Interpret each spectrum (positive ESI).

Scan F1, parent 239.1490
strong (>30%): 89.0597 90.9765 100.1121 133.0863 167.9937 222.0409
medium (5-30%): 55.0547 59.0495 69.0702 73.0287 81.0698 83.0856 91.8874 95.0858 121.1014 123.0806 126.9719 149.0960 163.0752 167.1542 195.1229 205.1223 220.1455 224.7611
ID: The ion is C10H23O6+. Some main peaks are unassigned, so the spectrum may be mixed. Eluted at 5.5 min.

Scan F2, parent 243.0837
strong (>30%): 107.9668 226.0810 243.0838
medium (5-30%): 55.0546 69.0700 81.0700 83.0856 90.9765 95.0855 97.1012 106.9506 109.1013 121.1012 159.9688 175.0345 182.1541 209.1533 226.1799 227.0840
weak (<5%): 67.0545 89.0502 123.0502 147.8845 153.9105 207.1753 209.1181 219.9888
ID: Formula candidates: C15H15OS+ (60% of fragment height). Under C15H15OS+: assigned ions: 95.0855 C7H11+, 81.0700 C6H9+, 69.0700 C5H9+, 67.0545 C5H7+, 55.0546 C4H7+. Eluted at 5.5 min.

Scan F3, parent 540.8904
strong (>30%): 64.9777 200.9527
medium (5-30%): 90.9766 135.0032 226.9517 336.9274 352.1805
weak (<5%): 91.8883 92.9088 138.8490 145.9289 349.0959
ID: Reads as inorganic or metal-containing ion. Confidence 0.80. Eluted at 5.5 min.

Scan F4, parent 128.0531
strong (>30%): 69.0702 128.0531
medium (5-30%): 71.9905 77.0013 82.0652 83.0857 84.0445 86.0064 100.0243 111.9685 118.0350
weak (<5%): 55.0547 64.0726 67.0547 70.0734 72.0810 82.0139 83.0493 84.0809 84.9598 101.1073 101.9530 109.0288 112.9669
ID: Ion C6H10NS+, likely [M+H]+ of C6H9NS; structure open. Confidence 0.89. Eluted at 5.5 min.
Assigned peaks: m/z 55.0547 C4H7+ (loss of C2H3NS); m/z 67.0547 C5H7+ (loss of CH3NS); m/z 69.0702 C5H9+ (loss of CHNS); m/z 71.9905 C2H2NS+ (loss of C4H8); m/z 82.0652 C5H8N+ (loss of CH2S); m/z 84.0809 C5H10N+ (loss of CS); m/z 86.0064 C3H4NS+ (loss of C3H6); m/z 128.0531 C6H10NS+ precursor
Ranked candidates for C6H9NS [M+H]+: 34% 4-Pentenyl isothiocyanate, C=CCCCN=C=S; 28% 1-isothiocyanato-3-methylbut-1-ene, CC(C)C=CN=C=S; 5% 4-isothiocyanatopent-1-ene, C=CCC(C)N=C=S; 4% C=CC(C)CN=C=S; 29% not listed

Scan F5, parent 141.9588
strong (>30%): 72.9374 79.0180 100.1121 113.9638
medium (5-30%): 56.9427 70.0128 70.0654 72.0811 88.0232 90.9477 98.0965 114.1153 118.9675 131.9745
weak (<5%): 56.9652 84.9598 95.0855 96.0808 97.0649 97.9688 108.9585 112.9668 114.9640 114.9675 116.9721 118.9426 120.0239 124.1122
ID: Reads as inorganic or metal-containing ion. A better scan would help confirm this. Confidence 0.78. Eluted at 5.5 min.

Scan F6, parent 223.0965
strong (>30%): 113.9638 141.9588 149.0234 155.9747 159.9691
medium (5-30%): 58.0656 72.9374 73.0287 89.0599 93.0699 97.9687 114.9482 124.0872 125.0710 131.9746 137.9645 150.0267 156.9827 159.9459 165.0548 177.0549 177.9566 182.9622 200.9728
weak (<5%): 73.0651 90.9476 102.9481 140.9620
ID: C12H14O4, seen as [M+H]+; assigned to Diethyl phthalate, CCOC(=O)c1ccccc1C(=O)OCC. Some main peaks are unassigned, so the spectrum may be mixed. Eluted at 5.5 min.

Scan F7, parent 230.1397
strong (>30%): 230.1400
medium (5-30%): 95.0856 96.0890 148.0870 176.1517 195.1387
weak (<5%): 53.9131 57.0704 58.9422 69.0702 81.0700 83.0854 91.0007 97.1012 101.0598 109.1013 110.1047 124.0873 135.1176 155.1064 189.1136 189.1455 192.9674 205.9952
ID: Best ion formula, uncertain: C12H16N5+. A better scan would help confirm this. Eluted at 5.5 min.

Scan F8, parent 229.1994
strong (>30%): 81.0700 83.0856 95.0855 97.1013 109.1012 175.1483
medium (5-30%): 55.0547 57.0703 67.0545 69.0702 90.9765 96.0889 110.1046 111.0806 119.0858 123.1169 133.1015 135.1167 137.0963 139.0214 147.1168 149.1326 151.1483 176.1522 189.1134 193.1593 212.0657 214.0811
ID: The ion is C13H26NO2+. The selected precursor is its M+1 isotope peak. Confidence 0.98. Eluted at 5.5 min.

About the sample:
Mass spectrometer: Q Exactive
Study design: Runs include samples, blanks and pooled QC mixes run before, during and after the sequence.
Study: Laboratory UC Berkeley Metabolomics
